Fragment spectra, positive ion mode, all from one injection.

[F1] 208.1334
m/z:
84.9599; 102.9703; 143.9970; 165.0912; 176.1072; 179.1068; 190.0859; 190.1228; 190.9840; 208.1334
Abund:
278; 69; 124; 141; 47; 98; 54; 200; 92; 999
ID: The ion is C12H18NO2+. RT = 3.2 min

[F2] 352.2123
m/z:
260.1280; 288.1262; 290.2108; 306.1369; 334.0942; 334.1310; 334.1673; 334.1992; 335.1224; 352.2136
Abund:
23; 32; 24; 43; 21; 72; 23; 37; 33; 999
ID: Ion formula probably C19H30NO5+. Another ion of the same compound would help confirm this. RT = 3.2 min

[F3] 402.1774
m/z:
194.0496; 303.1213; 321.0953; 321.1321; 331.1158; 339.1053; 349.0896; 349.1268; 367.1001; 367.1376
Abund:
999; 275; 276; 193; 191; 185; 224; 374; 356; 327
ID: Unassigned. RT = 3.6 min

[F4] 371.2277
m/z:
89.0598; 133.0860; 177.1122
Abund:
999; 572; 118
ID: [M+H]+ of C16H34O9; best candidate, uncertain: Octaethylene glycol, OCCOCCOCCOCCOCCOCCOCCOCCO. RT = 3.6 min.
Possible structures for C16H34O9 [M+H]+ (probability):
  Octaethylene glycol, OCCOCCOCCOCCOCCOCCOCCOCCO, p=0.64
  none of these, p=0.36
Annotated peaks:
  89.0598 C4H9O2+
  133.0860 C6H13O3+
  177.1122 C8H17O4+

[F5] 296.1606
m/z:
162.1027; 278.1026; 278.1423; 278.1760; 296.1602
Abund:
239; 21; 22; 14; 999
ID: Ion C14H22N3O4+, likely [M+H]+ of C14H21N3O4; structure open. This scan alone may not settle the call. RT = 3.6 min.
Possible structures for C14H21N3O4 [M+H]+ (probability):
  Cc1cc2nc(N)n(CC(O)C(O)C(O)CO)c2cc1C (in silico), p=0.17
  none of these, p=0.83
Annotated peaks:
  162.1027 C9H12N3+
  296.1602 C14H22N3O4+ precursor

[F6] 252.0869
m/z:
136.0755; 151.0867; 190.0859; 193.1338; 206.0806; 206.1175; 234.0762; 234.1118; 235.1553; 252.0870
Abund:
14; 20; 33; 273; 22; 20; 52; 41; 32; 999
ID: Ion formula probably C12H14NO5+. RT = 3.5 min

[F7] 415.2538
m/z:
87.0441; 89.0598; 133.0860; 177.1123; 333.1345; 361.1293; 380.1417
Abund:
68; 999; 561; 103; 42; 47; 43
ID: [M+H]+ of C18H38O10, probably Nonaethylene glycol, OCCOCCOCCOCCOCCOCCOCCOCCOCCO. Class: Organooxygen compounds. RT = 3.9 min.
Possible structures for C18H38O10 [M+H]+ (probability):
  Nonaethylene glycol, OCCOCCOCCOCCOCCOCCOCCOCCOCCO, p=0.88
  none of these, p=0.12
Annotated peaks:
  87.0441 C4H7O2+
  89.0598 C4H9O2+ (piece *CCOCCO)
  133.0860 C6H13O3+ (piece *CCOCCOCCO)
  177.1123 C8H17O4+ (piece *CCOCCOCCOCCO)

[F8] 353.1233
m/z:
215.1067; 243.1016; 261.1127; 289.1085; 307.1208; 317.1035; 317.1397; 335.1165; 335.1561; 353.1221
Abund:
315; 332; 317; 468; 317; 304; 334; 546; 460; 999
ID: Ion C17H21O8+, likely [M+H]+ of C17H20O8; structure open. RT = 4.0 min.
Annotated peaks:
  215.1067 C14H15O2+
  243.1016 C15H15O3+
  261.1127 C15H17O4+
  353.1221 C17H21O8+ precursor

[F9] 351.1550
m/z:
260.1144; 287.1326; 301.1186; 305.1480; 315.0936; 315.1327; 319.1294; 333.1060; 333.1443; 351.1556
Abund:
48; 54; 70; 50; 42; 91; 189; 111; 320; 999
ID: Ion formula probably C17H23N2O6+. RT = 3.2 min.
Annotated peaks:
  301.1186 C16H17N2O4+
  319.1294 C16H19N2O5+
  333.1443 C17H21N2O5+
  351.1556 C17H23N2O6+ precursor

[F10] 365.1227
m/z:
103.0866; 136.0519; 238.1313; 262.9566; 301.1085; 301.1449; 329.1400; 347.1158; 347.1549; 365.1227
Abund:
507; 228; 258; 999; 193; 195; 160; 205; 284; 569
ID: Ion formula probably C18H21O8+. This scan alone may not settle the call. RT = 4.1 min

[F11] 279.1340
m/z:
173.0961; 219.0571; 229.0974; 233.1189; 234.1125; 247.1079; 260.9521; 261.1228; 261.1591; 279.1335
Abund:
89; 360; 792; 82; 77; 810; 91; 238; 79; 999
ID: Ion formula probably C14H19N2O4+. RT = 3.6 min.
Annotated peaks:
  173.0961 C12H13O+
  229.0974 C13H13N2O2+
  234.1125 C13H16NO3+
  247.1079 C13H15N2O3+
  261.1228 C14H17N2O3+
  279.1335 C14H19N2O4+ precursor

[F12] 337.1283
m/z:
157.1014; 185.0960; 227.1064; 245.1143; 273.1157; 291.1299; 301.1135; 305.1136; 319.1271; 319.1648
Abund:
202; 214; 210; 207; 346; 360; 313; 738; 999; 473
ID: Low-mass fragments fit 157.1014 C12H13+. RT = 3.5 min

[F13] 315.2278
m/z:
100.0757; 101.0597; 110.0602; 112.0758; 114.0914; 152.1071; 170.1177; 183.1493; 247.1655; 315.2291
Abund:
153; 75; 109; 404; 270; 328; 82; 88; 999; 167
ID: Mass differences fit C5H8 to 247.1655. Low-mass fragments fit 170.1177 C9H16NO2+, 152.1071 C9H14NO+, 114.0914 C6H12NO+, 112.0758 C6H10NO+, 110.0602 C6H8NO+, 101.0597 C5H9O2+, 100.0757 C5H10NO+. Tentative formulas, best first: C16H31N2O4+, score 0.49. RT = 3.8 min

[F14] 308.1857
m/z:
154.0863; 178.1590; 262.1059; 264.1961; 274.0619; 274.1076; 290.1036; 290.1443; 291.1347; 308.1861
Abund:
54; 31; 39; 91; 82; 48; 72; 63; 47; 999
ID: The ion is C17H26NO4+. This scan alone may not settle the call. RT = 3.4 min

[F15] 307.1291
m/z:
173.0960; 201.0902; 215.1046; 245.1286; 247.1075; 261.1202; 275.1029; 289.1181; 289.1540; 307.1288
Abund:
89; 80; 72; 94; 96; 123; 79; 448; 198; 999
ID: Ion formula probably C15H19N2O5+. RT = 3.3 min.
Annotated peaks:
  173.0960 C12H13O+
  201.0902 C13H13O2+
  245.1286 C14H17N2O2+
  247.1075 C13H15N2O3+
  275.1029 C14H15N2O4+
  289.1181 C15H17N2O4+
  307.1288 C15H19N2O5+ precursor

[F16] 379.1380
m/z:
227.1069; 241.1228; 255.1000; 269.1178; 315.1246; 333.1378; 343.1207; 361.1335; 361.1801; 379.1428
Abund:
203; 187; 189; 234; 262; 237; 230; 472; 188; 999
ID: Unassigned. RT = 3.8 min

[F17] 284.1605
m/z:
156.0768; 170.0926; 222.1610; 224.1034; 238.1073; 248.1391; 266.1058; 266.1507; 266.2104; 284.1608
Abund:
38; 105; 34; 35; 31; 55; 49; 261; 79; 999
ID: Ion formula probably C13H22N3O4+. RT = 3.6 min.
Annotated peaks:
  156.0768 C6H10N3O2+
  170.0926 C7H12N3O2+
  222.1610 C12H20N3O+
  224.1034 C10H14N3O3+
  238.1073 C12H16NO4+
  248.1391 C13H18N3O2+
  266.1507 C13H20N3O3+
  284.1608 C13H22N3O4+ precursor

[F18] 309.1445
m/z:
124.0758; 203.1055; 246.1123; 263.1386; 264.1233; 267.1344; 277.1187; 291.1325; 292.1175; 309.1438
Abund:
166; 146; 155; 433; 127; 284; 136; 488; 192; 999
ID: The ion is C15H21N2O5+. RT = 3.7 min.
Annotated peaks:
  124.0758 C7H10NO+
  246.1123 C14H16NO3+
  263.1386 C14H19N2O3+
  264.1233 C14H18NO4+
  267.1344 C13H19N2O4+
  277.1187 C14H17N2O4+
  292.1175 C15H18NO5+
  309.1438 C15H21N2O5+ precursor

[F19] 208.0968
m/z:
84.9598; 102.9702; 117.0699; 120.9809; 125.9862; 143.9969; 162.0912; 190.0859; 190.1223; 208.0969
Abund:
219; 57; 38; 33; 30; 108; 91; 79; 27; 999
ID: The ion is C11H14NO3+. Another ion of the same compound would help confirm this. RT = 4.0 min

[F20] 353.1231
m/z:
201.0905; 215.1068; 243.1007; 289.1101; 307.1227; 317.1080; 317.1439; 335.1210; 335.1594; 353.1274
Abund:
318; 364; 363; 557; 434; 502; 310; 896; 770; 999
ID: Ion formula probably C17H21O8+. RT = 3.4 min

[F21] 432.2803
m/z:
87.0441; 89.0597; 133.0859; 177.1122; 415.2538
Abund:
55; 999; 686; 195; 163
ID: [M+NH4]+ of C18H38O10, probably Nonaethylene glycol, OCCOCCOCCOCCOCCOCCOCCOCCOCCO. Class: Organooxygen compounds. RT = 3.9 min.
Possible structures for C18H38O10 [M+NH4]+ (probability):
  Nonaethylene glycol, OCCOCCOCCOCCOCCOCCOCCOCCOCCO, p=0.88
  none of these, p=0.12
Annotated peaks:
  87.0441 C4H7O2+
  89.0597 C4H9O2+ (piece *CCOCCO)
  133.0859 C6H13O3+ (piece *CCOCCOCCO)
  177.1122 C8H17O4+ (piece *CCOCCOCCOCCO)
  415.2538 C18H39O10+

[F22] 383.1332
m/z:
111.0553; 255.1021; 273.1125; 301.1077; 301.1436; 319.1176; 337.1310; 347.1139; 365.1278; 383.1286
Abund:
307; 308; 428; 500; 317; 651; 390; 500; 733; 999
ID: Mass differences fit CH2O2 + H2O to 319.1176. Low-mass fragments fit 111.0553 C5H7N2O+. RT = 3.7 min

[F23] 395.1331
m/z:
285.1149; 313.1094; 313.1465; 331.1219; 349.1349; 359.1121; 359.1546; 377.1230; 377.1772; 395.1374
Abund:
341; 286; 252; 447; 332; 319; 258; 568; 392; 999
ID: Ion C19H23O9+, likely [M+H]+ of C19H22O9; structure open. RT = 3.6 min.
Annotated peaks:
  359.1121 C19H19O7+
  377.1230 C19H21O8+
  395.1374 C19H23O9+ precursor

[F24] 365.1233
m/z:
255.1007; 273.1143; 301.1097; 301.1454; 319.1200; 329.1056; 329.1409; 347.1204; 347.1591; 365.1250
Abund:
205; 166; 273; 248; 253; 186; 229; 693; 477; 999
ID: The ion is C18H21O8+. This scan alone may not settle the call. RT = 3.7 min

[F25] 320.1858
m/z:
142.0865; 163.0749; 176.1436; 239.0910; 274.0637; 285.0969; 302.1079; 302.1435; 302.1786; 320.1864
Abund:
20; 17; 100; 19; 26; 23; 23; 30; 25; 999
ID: Ion formula probably C18H26NO4+. RT = 3.4 min

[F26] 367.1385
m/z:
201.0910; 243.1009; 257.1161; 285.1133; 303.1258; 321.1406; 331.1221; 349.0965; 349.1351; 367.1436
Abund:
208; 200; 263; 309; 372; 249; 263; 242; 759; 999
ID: Not annotated. RT = 3.5 min

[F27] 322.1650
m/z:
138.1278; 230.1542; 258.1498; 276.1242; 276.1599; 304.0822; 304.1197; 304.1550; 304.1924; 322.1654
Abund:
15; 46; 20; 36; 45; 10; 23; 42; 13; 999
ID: Ion C17H24NO5+, likely [M+H]+ of C17H23NO5; structure open. RT = 3.3 min.
Annotated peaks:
  138.1278 C9H16N+
  230.1542 C15H20NO+
  258.1498 C16H20NO2+
  276.1242 C15H18NO4+
  276.1599 C16H22NO3+
  304.1550 C17H22NO4+
  322.1654 C17H24NO5+ precursor

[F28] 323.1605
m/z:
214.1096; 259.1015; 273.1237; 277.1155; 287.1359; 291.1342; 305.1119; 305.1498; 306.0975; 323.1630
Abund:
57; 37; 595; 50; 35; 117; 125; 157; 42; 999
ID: Mass differences fit H2O to 305.1498, CH4O to 291.1342. Tentative formulas, best first: C16H23N2O5+, score 0.93. Top candidate: [M+H]+ of C16H22N2O5. If C16H23N2O5+: assigned ions: 305.1498 C16H21N2O4+, 291.1342 C15H19N2O4+, 273.1237 C15H17N2O3+. RT = 3.3 min

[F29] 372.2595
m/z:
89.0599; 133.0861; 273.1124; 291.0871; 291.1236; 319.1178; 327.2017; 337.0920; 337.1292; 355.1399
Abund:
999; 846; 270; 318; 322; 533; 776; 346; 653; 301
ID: Ion formula probably C16H38NO8+. This scan alone may not settle the call. Some main peaks are unassigned, so the spectrum may be mixed. RT = 3.3 min

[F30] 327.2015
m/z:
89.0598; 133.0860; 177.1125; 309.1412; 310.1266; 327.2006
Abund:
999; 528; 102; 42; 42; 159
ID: [M+H]+ of C14H30O8; probably heptaethylene glycol, OCCOCCOCCOCCOCCOCCOCCO or a near isomer. RT = 3.3 min.
Possible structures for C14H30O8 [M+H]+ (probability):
  heptaethylene glycol, OCCOCCOCCOCCOCCOCCOCCO, p=0.14
  none of these, p=0.86
Annotated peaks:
  89.0598 C4H9O2+
  133.0860 C6H13O3+
  177.1125 C8H17O4+
  327.2006 C14H31O8+ precursor

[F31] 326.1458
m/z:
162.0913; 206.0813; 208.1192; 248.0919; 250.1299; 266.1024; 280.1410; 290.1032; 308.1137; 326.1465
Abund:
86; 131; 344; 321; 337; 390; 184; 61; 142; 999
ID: Mass differences fit CH2O2 to 280.1410. RT = 3.9 min

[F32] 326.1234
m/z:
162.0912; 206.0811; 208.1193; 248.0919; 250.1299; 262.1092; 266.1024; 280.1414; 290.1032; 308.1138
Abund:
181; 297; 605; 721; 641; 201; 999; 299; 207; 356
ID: Tentatively O=C(O)CCCC(NC(Cc1ccc(O)cc1)C(=O)O)C(=O)O or a related isomer (C15H19NO7, [M+H]+). RT = 3.9 min.
Possible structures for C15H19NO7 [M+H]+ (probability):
  O=C(O)CCCC(NC(Cc1ccc(O)cc1)C(=O)O)C(=O)O, p=0.28
  CC(=O)OC(C)C(NC(Cc1ccc(O)cc1)C(=O)O)C(=O)O, p=0.18
  none of these, p=0.54
Annotated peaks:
  162.0912 C10H12NO+
  206.0811 C11H12NO3+
  248.0919 C13H14NO4+
  266.1024 C13H16NO5+
  290.1032 C15H16NO5+
  308.1138 C15H18NO6+

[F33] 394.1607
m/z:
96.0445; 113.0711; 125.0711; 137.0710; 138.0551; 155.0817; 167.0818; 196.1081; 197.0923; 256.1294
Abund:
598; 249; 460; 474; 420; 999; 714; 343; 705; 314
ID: Ion formula probably C18H24N3O7+. RT = 3.4 min.
Annotated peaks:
  96.0445 C5H6NO+
  113.0711 C5H9N2O+
  125.0711 C6H9N2O+
  137.0710 C7H9N2O+
  138.0551 C7H8NO2+
  155.0817 C7H11N2O2+
  167.0818 C8H11N2O2+
  196.1081 C9H14N3O2+
  197.0923 C9H13N2O3+
  256.1294 C11H18N3O4+

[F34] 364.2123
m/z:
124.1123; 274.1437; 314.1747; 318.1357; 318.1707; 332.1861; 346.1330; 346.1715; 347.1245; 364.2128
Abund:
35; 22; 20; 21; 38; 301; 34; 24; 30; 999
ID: Ion C20H30NO5+, likely [M+H]+ of C20H29NO5; structure open. RT = 3.5 min.
Annotated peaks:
  124.1123 C8H14N+
  274.1437 C16H20NO3+
  314.1747 C19H24NO3+
  318.1707 C18H24NO4+
  332.1861 C19H26NO4+
  364.2128 C20H30NO5+ precursor

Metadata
Source given for the study: environmental samples
Mass spectrometer: Q Exactive
Sample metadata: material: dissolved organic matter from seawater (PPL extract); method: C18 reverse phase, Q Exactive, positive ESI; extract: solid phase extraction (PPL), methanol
Data set: Lab ETNP 2017 and 2018
Tags: DOM, marine metabolomes
MassIVE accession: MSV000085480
